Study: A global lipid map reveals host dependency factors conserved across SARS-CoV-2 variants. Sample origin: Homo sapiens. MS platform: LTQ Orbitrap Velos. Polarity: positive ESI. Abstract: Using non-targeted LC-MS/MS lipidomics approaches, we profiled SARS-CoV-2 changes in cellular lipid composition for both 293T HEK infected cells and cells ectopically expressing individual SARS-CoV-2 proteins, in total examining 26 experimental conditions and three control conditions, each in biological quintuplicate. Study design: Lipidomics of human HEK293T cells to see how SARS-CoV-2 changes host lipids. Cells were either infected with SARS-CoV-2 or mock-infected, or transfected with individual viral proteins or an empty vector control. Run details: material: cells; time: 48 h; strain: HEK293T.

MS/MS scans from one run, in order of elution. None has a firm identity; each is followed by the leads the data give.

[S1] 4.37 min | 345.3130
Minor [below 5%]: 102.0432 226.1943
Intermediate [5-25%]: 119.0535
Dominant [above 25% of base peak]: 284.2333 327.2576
Tentative composition C19H41N2O3+. A better scan would help confirm this.

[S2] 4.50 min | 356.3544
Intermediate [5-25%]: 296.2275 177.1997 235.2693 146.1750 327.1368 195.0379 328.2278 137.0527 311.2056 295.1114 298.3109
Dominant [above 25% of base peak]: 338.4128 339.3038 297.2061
Tentative composition C22H46NO2+. Some main peaks are unassigned, so the spectrum may be mixed.

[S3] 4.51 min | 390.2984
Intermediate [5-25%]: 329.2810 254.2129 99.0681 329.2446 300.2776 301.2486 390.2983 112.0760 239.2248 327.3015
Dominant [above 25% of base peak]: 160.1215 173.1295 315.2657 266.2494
Losses from the precursor: C2H5NO2 to 315.2657. Small ions: 173.1295 C8H17N2O2+, 112.0760 C6H10NO+. Tentative formulas, best first: C19H40N3O5+ (score 0.46, explains 72%).

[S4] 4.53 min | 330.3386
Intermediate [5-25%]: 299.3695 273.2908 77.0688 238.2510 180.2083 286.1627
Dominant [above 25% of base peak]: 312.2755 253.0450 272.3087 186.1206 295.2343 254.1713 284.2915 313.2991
Tentative composition C20H44NO2+. Some main peaks are unassigned, so the spectrum may be mixed.

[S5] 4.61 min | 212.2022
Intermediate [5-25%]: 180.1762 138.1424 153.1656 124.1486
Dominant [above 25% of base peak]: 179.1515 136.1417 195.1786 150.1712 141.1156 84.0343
Losses from the precursor: CH4O to 180.1762. Tentative composition C13H26NO+. A better scan would help confirm this. Some main peaks are unassigned, so the spectrum may be mixed.

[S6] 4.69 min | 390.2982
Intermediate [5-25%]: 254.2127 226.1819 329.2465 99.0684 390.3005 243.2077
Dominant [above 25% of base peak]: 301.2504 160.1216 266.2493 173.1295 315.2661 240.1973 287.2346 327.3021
Losses from the precursor: C2H5NO2 to 315.2661. Tentative formulas, best first: C19H40N3O5+ (score 0.51, explains 97%). If C19H40N3O5+: fragment formulas: 301.2504 C16H33N2O3+, 266.2493 C17H32NO+, 173.1295 C8H17N2O2+.

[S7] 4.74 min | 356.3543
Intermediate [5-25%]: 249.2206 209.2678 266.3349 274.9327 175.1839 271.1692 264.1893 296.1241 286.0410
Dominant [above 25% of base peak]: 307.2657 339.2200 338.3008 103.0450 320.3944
Tentative composition C22H46NO2+. Some main peaks are unassigned, so the spectrum may be mixed.

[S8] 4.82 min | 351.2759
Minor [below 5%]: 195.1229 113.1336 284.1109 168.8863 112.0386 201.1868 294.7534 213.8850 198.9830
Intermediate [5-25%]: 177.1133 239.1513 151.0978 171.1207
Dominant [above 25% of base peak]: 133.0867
Fragments: 239.1513 C10H23O6+, 177.1133 C8H17O4+, 133.0867 C6H13O3+. [M+H]+ of C18H38O6; best candidate, uncertain: 3,6,9,12,15-Pentaoxatricosan-1-ol, CCCCCCCCOCCOCCOCCOCCOCCO. Class: Organooxygen compounds.
Possible structures for C18H38O6 [M+H]+ (probability): 3,6,9,12,15-Pentaoxatricosan-1-ol, CCCCCCCCOCCOCCOCCOCCOCCO 0.70; none of these 0.30

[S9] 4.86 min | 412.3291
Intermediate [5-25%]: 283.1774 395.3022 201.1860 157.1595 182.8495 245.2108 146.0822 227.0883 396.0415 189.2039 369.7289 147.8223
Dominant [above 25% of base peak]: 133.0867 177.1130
Losses from the precursor: NH3 to 395.3022. Fragment formulas: 395.3022 C20H43O7+, 283.1774 C12H27O7+, 177.1130 C8H17O4+, 133.0867 C6H13O3+. [M+NH4]+ of C20H42O7; best candidate, uncertain: CCCCCCCCOCCOCCOCCOCCOCCOCCO.
Possible structures for C20H42O7 [M+NH4]+ (probability): CCCCCCCCOCCOCCOCCOCCOCCOCCO 0.52; none of these 0.48

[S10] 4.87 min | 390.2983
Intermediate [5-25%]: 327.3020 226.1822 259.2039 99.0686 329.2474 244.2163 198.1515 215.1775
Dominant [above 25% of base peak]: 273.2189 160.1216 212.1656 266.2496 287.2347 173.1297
Small ions: 173.1297 C8H17N2O2+. Tentative formulas, best first: C19H40N3O5+ (score 0.48, explains 81%).

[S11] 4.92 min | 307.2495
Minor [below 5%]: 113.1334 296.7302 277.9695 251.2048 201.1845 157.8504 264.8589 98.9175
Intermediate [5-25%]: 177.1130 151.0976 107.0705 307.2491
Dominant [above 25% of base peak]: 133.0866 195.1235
Fragments: 195.1235 C8H19O5+, 177.1130 C8H17O4+, 151.0976 C6H15O4+, 133.0866 C6H13O3+. Likely CCCCCCCCOCCOCCOCCOCCO (C16H34O5, [M+H]+). Class: Organooxygen compounds.
Possible structures for C16H34O5 [M+H]+ (probability): CCCCCCCCOCCOCCOCCOCCO 0.82; none of these 0.18

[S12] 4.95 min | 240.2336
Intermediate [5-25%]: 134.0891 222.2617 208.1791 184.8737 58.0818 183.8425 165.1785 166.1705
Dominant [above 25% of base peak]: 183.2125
Tentative composition C15H30NO+.

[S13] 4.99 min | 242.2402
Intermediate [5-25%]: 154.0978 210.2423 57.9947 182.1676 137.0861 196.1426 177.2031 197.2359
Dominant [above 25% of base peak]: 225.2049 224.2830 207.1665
Tentative composition C15H30NO+. The selected precursor is its M+2 isotope peak.

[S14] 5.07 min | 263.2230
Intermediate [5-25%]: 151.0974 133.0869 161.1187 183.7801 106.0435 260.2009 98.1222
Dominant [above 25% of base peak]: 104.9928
Ion formula C14H31O4+; adduct and structure open. A better scan would help confirm this. Some main peaks are unassigned, so the spectrum may be mixed.

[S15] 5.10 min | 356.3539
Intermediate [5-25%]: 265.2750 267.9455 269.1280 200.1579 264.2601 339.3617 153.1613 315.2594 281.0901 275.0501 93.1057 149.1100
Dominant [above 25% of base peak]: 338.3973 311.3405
Tentative composition C22H46NO2+. Some main peaks are unassigned, so the spectrum may be mixed.

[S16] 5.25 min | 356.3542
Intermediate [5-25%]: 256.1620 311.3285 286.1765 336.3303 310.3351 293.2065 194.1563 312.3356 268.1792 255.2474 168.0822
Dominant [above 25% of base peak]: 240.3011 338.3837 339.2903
Tentative composition C22H46NO2+. Some main peaks are unassigned, so the spectrum may be mixed.

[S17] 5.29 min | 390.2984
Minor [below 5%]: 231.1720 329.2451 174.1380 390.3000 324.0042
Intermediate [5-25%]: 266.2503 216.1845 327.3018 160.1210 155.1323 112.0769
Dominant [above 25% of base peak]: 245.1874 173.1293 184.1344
Tentative formulas, best first: C19H40N3O5+ (score 0.60, explains 64%). If C19H40N3O5+: fragments: 245.1874 C12H25N2O3+, 184.1344 C10H18NO2+, 173.1293 C8H17N2O2+.

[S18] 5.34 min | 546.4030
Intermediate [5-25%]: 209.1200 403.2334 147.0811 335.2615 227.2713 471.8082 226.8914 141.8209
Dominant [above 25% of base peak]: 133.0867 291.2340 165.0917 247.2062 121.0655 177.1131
Fragment formulas: 291.2340 C19H31O2+, 247.2062 C17H27O+, 165.0917 C10H13O2+, 121.0655 C8H9O+. Tentatively CCCCCCCCCc1ccc(OCCOCCOCCOCCOCCOCCOCCO)cc1 or a related isomer (C29H52O8, [M+NH4]+).
Possible structures for C29H52O8 [M+NH4]+ (probability): CCCCCCCCCc1ccc(OCCOCCOCCOCCOCCOCCOCCO)cc1 0.21; CCCCCCC(C)(C)c1ccc(OCCOCCOCCOCCOCCOCCOCCO)cc1 0.17; none of these 0.62

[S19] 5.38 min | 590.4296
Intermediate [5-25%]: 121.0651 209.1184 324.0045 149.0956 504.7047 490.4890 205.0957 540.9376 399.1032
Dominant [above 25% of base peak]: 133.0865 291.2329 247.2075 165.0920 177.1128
Peaks explained: 291.2329 C19H31O2+, 247.2075 C17H27O+, 209.1184 C12H17O3+, 165.0920 C10H13O2+, 121.0651 C8H9O+. Tentatively CCCCCCCCCc1ccc(OCCOCCOCCOCCOCCOCCOCCOCCO)cc1 or a related isomer (C31H56O9, [M+NH4]+).
Possible structures for C31H56O9 [M+NH4]+ (probability): CCCCCCCCCc1ccc(OCCOCCOCCOCCOCCOCCOCCOCCO)cc1 0.29; CCC(C)CCC(CC)c1ccc(OCCOCCOCCOCCOCCOCCOCCOCCO)cc1 0.04; CCCCCCC(C)(C)c1ccc(OCCOCCOCCOCCOCCOCCOCCOCCO)cc1 0.04; CCCCC(CCCC)c1ccc(OCCOCCOCCOCCOCCOCCOCCOCCO)cc1 0.03; none of these 0.60

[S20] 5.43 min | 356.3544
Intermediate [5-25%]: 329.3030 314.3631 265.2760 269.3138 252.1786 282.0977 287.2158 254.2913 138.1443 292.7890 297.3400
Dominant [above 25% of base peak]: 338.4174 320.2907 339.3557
Tentative composition C22H46NO2+. Some main peaks are unassigned, so the spectrum may be mixed.

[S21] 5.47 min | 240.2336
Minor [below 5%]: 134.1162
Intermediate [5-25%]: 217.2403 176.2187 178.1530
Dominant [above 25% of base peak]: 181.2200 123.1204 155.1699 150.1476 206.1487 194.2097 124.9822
Tentative composition C15H30NO+. A better scan would help confirm this. Some main peaks are unassigned, so the spectrum may be mixed.

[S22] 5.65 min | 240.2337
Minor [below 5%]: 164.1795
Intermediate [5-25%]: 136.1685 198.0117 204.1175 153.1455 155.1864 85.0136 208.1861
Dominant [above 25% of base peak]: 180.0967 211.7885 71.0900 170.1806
Tentative composition C15H30NO+. A better scan would help confirm this. Some main peaks are unassigned, so the spectrum may be mixed.

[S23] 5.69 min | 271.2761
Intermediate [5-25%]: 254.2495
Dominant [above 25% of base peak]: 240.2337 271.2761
Losses from the precursor: NH3 to 254.2495, CH5N to 240.2337. Fragments: 254.2495 C16H32NO+, 240.2337 C15H30NO+. Tentatively N-[3-(methylamino)propyl]dodecanamide, CCCCCCCCCCCC(=O)NCCCNC or a related isomer (C16H34N2O, [M+H]+).
Possible structures for C16H34N2O [M+H]+ (probability): N-[3-(methylamino)propyl]dodecanamide, CCCCCCCCCCCC(=O)NCCCNC 0.67; none of these 0.33

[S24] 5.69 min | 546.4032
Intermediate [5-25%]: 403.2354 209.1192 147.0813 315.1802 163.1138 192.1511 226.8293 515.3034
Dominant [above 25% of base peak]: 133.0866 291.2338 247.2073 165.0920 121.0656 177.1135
Peaks explained: 291.2338 C19H31O2+, 247.2073 C17H27O+. Tentatively CCCCCCCCCc1ccc(OCCOCCOCCOCCOCCOCCOCCO)cc1 or a related isomer (C29H52O8, [M+NH4]+).
Possible structures for C29H52O8 [M+NH4]+ (probability): CCCCCCCCCc1ccc(OCCOCCOCCOCCOCCOCCOCCO)cc1 0.21; CCCCCCC(C)(C)c1ccc(OCCOCCOCCOCCOCCOCCOCCO)cc1 0.17; none of these 0.62

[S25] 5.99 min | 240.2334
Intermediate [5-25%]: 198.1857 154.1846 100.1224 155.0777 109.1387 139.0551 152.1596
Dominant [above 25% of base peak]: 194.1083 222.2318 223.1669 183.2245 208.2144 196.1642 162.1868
Losses from the precursor: C3H6 to 198.1857, C6H6 to 162.1868. Tentative composition C15H30NO+. A better scan would help confirm this. Some main peaks are unassigned, so the spectrum may be mixed.

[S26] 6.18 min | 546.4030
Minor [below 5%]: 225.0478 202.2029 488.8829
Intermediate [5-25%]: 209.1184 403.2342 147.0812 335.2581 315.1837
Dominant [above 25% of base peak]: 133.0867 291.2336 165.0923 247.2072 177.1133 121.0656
Assigned ions: 403.2342 C20H35O8+, 291.2336 C19H31O2+, 247.2072 C17H27O+, 209.1184 C12H17O3+, 165.0923 C10H13O2+, 121.0656 C8H9O+. Tentatively CCCCCCCCCc1ccc(OCCOCCOCCOCCOCCOCCOCCO)cc1 or a related isomer (C29H52O8, [M+NH4]+).
Possible structures for C29H52O8 [M+NH4]+ (probability): CCCCCCCCCc1ccc(OCCOCCOCCOCCOCCOCCOCCO)cc1 0.21; CCCCCCC(C)(C)c1ccc(OCCOCCOCCOCCOCCOCCOCCO)cc1 0.17; none of these 0.62

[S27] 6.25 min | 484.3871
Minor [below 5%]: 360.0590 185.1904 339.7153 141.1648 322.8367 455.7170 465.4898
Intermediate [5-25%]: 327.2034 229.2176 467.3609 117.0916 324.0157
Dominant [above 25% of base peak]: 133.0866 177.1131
Fragment formulas: 467.3609 C24H51O8+, 327.2034 C14H31O8+, 229.2176 C14H29O2+, 177.1131 C8H17O4+, 133.0866 C6H13O3+, 117.0916 C6H13O2+. Tentatively CCCCCCCCCCOCCOCCOCCOCCOCCOCCOCCO or a related isomer (C24H50O8, [M+NH4]+). Class: Organooxygen compounds.
Possible structures for C24H50O8 [M+NH4]+ (probability): CCCCCCCCCCOCCOCCOCCOCCOCCOCCOCCO 0.53; CC(C)CCCCCCCOCCOCCOCCOCCOCCOCCOCCO 0.04; none of these 0.43

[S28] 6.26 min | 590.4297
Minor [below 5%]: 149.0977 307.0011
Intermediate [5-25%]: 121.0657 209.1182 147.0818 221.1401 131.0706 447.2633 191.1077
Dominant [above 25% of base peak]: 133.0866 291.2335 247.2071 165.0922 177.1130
Main product ions: 291.2335 C19H31O2+, 247.2071 C17H27O+, 165.0922 C10H13O2+. Tentatively CCCCCCCCCc1ccc(OCCOCCOCCOCCOCCOCCOCCOCCO)cc1 or a related isomer (C31H56O9, [M+NH4]+).
Possible structures for C31H56O9 [M+NH4]+ (probability): CCCCCCCCCc1ccc(OCCOCCOCCOCCOCCOCCOCCOCCO)cc1 0.29; CCC(C)CCC(CC)c1ccc(OCCOCCOCCOCCOCCOCCOCCOCCO)cc1 0.04; CCCCCCC(C)(C)c1ccc(OCCOCCOCCOCCOCCOCCOCCOCCO)cc1 0.04; CCCCC(CCCC)c1ccc(OCCOCCOCCOCCOCCOCCOCCOCCO)cc1 0.03; none of these 0.60

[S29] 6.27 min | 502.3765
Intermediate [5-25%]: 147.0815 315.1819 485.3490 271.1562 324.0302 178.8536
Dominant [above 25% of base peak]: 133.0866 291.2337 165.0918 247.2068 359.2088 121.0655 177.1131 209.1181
Assigned ions: 359.2088 C18H31O7+, 247.2068 C17H27O+, 209.1181 C12H17O3+, 165.0918 C10H13O2+, 147.0815 C10H11O+, 121.0655 C8H9O+. Tentatively CCCCCCCCCc1ccc(OCCOCCOCCOCCOCCOCCO)cc1 or a related isomer (C27H48O7, [M+NH4]+). Class: Benzene and substituted derivatives.
Possible structures for C27H48O7 [M+NH4]+ (probability): CCCCCCCCCc1ccc(OCCOCCOCCOCCOCCOCCO)cc1 0.37; CCCCCCC(C)(C)c1ccc(OCCOCCOCCOCCOCCOCCO)cc1 0.29; CCC(C)CCC(CC)c1ccc(OCCOCCOCCOCCOCCOCCO)cc1 0.04; none of these 0.30
